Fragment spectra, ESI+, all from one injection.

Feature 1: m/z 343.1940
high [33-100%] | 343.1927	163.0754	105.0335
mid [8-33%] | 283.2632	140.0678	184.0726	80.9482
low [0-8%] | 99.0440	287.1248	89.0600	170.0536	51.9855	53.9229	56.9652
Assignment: Low-mass fragments fit 99.0440 C5H7O2+, 89.0600 C4H9O2+. RT 471 s.

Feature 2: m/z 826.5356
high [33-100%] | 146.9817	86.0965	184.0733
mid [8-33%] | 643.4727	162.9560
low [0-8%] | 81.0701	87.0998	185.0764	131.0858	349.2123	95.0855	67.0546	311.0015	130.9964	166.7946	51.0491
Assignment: C46H78NNaO8P+; most likely C46H78NO8P as [M+Na]+. No structure assigned. Likely class: Glycerophospholipids. A better scan would help confirm this. RT 472 s.
Peaks: 67.0546 C5H7+ | 81.0701 C6H9+ | 86.0965 C5H12N+ | 95.0855 C7H11+ | 131.0858 C10H11+ | 146.9817 C2H5NaO4P+

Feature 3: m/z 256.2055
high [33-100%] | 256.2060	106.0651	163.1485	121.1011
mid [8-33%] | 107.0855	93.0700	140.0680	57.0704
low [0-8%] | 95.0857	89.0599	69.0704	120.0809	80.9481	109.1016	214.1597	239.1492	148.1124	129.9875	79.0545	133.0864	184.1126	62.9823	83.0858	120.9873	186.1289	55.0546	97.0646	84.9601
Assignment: C18H26N+; most likely C18H25N as [M+H]+. No structure assigned. RT 473 s.
Possible structures for C18H25N [M+H]+ (probability): 3,5-diethyl-1-phenyl-2-propyl-2H-pyridine, CCCC1C(CC)=CC(CC)=CN1c1ccccc1: 0.29 | other: 0.71
Peaks: 55.0546 C4H7+ | 57.0704 C4H9+ | 69.0704 C5H9+ | 79.0545 C6H7+ | 83.0858 C6H11+ | 93.0700 C7H9+ | 95.0857 C7H11+ | 106.0651 C7H8N+ | 107.0855 C8H11+ | 109.1016 C8H13+ | 120.0809 C8H10N+ | 121.1011 C9H13+ | 148.1124 C10H14N+ | 163.1485 C12H19+ loss of C6H7N | 184.1126 C13H14N+ loss of C5H12 | 214.1597 C15H20N+ loss of C3H6 | 256.2060 precursor

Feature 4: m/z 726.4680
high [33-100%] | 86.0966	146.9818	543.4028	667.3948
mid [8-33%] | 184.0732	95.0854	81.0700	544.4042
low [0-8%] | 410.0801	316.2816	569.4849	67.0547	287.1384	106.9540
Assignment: Losses from the precursor: C3H9N to 667.3948. Low-mass fragments fit 95.0854 C7H11+, 86.0966 C5H12N+, 81.0700 C6H9+. Ranked ion formulas (unconfirmed): C37H70NNaO9P+ (score 0.45, explains 90%). RT 474 s.

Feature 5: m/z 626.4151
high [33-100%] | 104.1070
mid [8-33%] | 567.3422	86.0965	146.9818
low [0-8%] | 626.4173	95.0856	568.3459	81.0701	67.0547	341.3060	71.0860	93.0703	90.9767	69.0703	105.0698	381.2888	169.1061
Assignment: Tentatively the lipid LPC 24:2 (C32H62NO7P, [M+Na]+). RT 474 s.
Peaks: 86.0965 C5H12N+ | 95.0856 C7H11+ | 104.1070 C5H14NO+ | 146.9818 C2H5NaO4P+ | 567.3422 C29H53NaO7P+ loss of C3H9N | 626.4173 precursor

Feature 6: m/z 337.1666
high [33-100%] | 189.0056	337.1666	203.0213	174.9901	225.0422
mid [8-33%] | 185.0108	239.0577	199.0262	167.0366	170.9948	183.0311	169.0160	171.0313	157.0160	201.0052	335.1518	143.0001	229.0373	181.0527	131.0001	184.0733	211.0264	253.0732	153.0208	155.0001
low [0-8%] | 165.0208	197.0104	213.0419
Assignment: Likely metal adduct ion. RT 474 s.

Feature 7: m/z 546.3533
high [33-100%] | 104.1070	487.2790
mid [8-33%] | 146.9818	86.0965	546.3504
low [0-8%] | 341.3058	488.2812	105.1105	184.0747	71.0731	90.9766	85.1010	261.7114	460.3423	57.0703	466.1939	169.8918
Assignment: C26H54NNaO7P+; most likely C26H54NO7P as [M+Na]+. No structure assigned. RT 475 s.
Peaks: 86.0965 C5H12N+ | 104.1070 C5H14NO+ | 146.9818 C2H5NaO4P+ | 341.3058 C21H41O3+ | 487.2790 C23H45NaO7P+ loss of C3H9N | 546.3504 precursor

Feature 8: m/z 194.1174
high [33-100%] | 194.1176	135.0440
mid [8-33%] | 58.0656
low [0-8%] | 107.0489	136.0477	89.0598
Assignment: [M]+ of C11H16NO2; best candidate, uncertain: (4-carboxyphenyl)methyl-trimethylazanium, C[N+](C)(C)Cc1ccc(C(=O)O)cc1. RT 475 s.
Possible structures for C11H16NO2 [M]+ (probability): (4-carboxyphenyl)methyl-trimethylazanium, C[N+](C)(C)Cc1ccc(C(=O)O)cc1: 0.58 | (3-carboxyphenyl)methyl-trimethylazanium, C[N+](C)(C)Cc1cccc(C(=O)O)c1: 0.06 | other: 0.36
Peaks: 58.0656 C3H8N+ | 107.0489 C7H7O+ loss of C4H9NO | 135.0440 C8H7O2+ loss of C3H9N | 194.1176 precursor

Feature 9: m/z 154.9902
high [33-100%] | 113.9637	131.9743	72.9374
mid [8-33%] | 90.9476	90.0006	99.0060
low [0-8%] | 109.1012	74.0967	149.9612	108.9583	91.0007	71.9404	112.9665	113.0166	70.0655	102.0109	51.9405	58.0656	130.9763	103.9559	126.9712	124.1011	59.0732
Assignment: Likely inorganic or metal-containing ion. RT 475 s.

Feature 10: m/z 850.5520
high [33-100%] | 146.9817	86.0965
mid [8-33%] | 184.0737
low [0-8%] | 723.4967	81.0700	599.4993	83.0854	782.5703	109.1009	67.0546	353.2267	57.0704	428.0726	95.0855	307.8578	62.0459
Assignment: Low-mass fragments fit 86.0965 C5H12N+, 81.0700 C6H9+. RT 475 s.

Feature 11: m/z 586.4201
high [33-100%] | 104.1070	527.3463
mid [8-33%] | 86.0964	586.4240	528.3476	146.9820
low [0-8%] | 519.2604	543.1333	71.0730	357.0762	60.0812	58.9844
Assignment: Probably LPC O-22:1, C30H62NO6P, as [M+Na]+. RT 476 s.
Peaks: 86.0964 C5H12N+ | 104.1070 C5H14NO+ | 146.9820 C2H5NaO4P+ | 527.3463 C27H53NaO6P+ loss of C3H9N | 586.4240 precursor

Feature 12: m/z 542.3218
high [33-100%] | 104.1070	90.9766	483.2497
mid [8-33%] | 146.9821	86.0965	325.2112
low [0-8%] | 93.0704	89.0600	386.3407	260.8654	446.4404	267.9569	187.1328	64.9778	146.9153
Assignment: C26H50NNaO7P+; most likely C26H50NO7P as [M+Na]+. No structure assigned. Likely class: Glycerophospholipids. RT 476 s.
Peaks: 86.0965 C5H12N+ | 93.0704 C7H9+ | 104.1070 C5H14NO+ | 146.9821 C2H5NaO4P+ | 386.3407 C24H45NNaO+ | 483.2497 C23H41NaO7P+ loss of C3H9N

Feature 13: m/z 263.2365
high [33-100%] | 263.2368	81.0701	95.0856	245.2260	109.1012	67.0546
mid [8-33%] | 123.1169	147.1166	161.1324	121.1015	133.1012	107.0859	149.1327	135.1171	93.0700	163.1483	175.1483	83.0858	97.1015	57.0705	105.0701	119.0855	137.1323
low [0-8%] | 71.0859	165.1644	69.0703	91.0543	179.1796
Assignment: Ion formula C18H31O+; adduct and structure open. Likely class: Fatty Acyls. RT 476 s.
Peaks: 57.0705 C4H9+ | 67.0546 C5H7+ | 69.0703 C5H9+ | 71.0859 C5H11+ | 81.0701 C6H9+ | 83.0858 C6H11+ | 91.0543 C7H7+ | 93.0700 C7H9+ | 95.0856 C7H11+ | 97.1015 C7H13+ | 105.0701 C8H9+ | 107.0859 C8H11+ | 109.1012 C8H13+ | 119.0855 C9H11+ | 121.1015 C9H13+ | 123.1169 C9H15+ | 133.1012 C10H13+ | 135.1171 C10H15+ | 137.1323 C10H17+ | 147.1166 C11H15+ | 149.1327 C11H17+ | 161.1324 C12H17+ | 163.1483 C12H19+ | 165.1644 C12H21+ loss of C6H10O | 175.1483 C13H19+ loss of C5H12O | 179.1796 C13H23+ loss of C5H8O | 245.2260 C18H29+ loss of H2O | 263.2368 precursor

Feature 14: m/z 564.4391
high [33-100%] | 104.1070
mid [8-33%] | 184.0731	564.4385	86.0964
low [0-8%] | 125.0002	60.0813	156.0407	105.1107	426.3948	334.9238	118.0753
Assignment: C30H63NO6P+; most likely C30H62NO6P as [M+H]+. No structure assigned. Likely class: Glycerophospholipids. RT 477 s.
Peaks: 86.0964 C5H12N+ | 104.1070 C5H14NO+ | 125.0002 C2H6O4P+ | 184.0731 C5H15NO4P+ | 564.4385 precursor

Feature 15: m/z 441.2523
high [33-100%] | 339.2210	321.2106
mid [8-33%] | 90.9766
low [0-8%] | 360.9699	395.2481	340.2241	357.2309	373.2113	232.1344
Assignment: Ranked ion formulas (unconfirmed): C21H37N4O4S+ (score 0.16, explains 74%). RT 477 s.

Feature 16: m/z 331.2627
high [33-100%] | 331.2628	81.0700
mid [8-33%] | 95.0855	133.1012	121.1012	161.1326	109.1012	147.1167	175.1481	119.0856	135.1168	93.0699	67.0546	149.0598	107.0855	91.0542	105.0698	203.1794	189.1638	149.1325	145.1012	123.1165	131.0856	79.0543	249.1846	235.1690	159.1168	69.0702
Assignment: Tentatively the lipid FA 22:4;O (C22H36O3, [M+H-H2O]+). RT 478 s.
Peaks: 67.0546 C5H7+ | 69.0702 C5H9+ | 79.0543 C6H7+ | 81.0700 C6H9+ | 91.0542 C7H7+ | 93.0699 C7H9+ | 95.0855 C7H11+ | 105.0698 C8H9+ | 107.0855 C8H11+ | 109.1012 C8H13+ | 119.0856 C9H11+ | 121.1012 C9H13+ | 123.1165 C9H15+ | 131.0856 C10H11+ | 133.1012 C10H13+ | 135.1168 C10H15+ | 145.1012 C11H13+ | 147.1167 C11H15+ | 149.0598 C9H9O2+ | 149.1325 C11H17+ | 159.1168 C12H15+ | 161.1326 C12H17+ | 175.1481 C13H19+ | 189.1638 C14H21+ | 203.1794 C15H23+ | 235.1690 C15H23O2+ loss of C7H12 | 249.1846 C16H25O2+ loss of C6H10 | 331.2628 precursor

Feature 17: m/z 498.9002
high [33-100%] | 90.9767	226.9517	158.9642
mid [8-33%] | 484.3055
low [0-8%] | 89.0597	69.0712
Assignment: Reads as salt cluster ion (C7H3O10F6Na6+). RT 479 s.

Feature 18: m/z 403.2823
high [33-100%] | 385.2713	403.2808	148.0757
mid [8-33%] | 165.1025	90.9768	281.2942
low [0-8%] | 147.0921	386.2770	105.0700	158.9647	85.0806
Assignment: Ion formula probably C23H40NaO4+. A better scan would help confirm this. RT 480 s.

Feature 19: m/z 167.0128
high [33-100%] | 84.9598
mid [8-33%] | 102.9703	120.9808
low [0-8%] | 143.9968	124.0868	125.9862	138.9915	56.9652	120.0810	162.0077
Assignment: Likely inorganic or metal-containing ion. RT 480 s.
